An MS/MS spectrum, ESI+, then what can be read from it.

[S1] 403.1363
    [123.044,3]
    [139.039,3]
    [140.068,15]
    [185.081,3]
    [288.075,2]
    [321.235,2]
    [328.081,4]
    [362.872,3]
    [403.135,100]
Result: Best ion formula, uncertain: C19H24NaO8+. A better scan would help confirm this. Elutes at 1.6 min.

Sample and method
Source given for the study: built environment
MS platform: Q Exactive
Method: C18 positive ESI Q Exactive Plus
Material: metal surface swab
Setting: office building
Extract: 50% ethanol
Surface location: buildingMap
Data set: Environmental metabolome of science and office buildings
